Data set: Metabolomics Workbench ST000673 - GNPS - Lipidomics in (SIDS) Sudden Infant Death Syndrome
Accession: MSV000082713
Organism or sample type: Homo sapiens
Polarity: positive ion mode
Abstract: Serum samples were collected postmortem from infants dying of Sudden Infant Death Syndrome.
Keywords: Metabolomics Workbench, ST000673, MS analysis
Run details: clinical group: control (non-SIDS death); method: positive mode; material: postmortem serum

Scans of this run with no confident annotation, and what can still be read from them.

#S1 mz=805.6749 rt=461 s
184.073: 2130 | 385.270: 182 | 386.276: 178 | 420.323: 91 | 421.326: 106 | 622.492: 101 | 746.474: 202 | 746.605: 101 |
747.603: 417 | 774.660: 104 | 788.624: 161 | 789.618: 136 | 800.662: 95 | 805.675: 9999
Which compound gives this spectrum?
Tentative composition C45H94N2O7P+. (p = 0.59).
Assigned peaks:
  m/z 805.675 precursor
  m/z 747.603 C41H84N2O7P+ loss of C4H10
  m/z 746.605 C42H85NO7P+ loss of C3H9N
  m/z 420.323 C22H47NO4P+
  m/z 184.073 C5H15NO4P+

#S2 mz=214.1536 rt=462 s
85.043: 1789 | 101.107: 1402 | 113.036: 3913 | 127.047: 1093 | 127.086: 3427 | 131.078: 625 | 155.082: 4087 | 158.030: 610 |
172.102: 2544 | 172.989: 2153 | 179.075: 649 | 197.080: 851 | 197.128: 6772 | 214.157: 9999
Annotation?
Losses from the precursor: NH3 to 197.128. By mass alone: 101.107 C5H13N2+.

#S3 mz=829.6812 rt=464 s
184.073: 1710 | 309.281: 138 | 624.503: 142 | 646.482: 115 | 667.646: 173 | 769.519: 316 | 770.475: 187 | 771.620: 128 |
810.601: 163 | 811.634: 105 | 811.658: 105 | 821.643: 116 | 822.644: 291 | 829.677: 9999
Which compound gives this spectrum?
Tentative composition C47H94N2O7P+. (p = 0.56).
Assigned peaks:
  m/z 829.677 precursor
  m/z 646.482 C35H69NO7P+
  m/z 309.281 C20H37O2+
  m/z 184.073 C5H15NO4P+

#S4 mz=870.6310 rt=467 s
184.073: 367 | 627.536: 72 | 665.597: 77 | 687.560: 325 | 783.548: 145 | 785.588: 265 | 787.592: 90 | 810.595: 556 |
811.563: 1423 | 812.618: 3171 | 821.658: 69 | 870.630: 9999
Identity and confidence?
Tentative composition C50H90NNaO7P+.

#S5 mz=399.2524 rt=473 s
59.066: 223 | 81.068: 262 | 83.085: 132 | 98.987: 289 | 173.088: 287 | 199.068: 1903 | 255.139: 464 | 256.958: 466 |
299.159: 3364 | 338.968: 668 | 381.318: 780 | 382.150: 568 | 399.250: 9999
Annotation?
Tentative composition C18H40O7P+. This spectrum alone may not be enough to confirm it.

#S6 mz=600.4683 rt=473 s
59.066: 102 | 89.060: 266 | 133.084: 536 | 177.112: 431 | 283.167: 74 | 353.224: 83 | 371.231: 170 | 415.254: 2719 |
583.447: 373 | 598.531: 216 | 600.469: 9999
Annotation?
[M+NH4]+ of C30H62O10; a weak lead is Polidocanol, CCCCCCCCCCCCOCCOCCOCCOCCOCCOCCOCCOCCOCCO or something close to it. This spectrum alone may not be enough to confirm it. (p = 0.50).
Assigned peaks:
  m/z 600.469 precursor
  m/z 415.254 C18H39O10+
  m/z 177.112 C8H17O4+
  m/z 89.060 C4H9O2+
Ranked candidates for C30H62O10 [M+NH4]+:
  Polidocanol, CCCCCCCCCCCCOCCOCCOCCOCCOCCOCCOCCOCCOCCO: 50%
  none of these: 50%

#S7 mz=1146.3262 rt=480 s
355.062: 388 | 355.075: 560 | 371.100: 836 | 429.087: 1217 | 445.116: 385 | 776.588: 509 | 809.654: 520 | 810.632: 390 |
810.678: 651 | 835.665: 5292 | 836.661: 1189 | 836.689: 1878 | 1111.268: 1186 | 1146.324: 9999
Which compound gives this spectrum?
Reads as siloxane background ion. A better scan would help confirm this. (p = 0.93)

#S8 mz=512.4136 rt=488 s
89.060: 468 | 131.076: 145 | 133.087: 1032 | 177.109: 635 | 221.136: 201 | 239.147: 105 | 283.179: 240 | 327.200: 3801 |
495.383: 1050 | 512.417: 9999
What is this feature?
By mass alone: 133.087 C6H13O3+, 89.060 C4H9O2+.
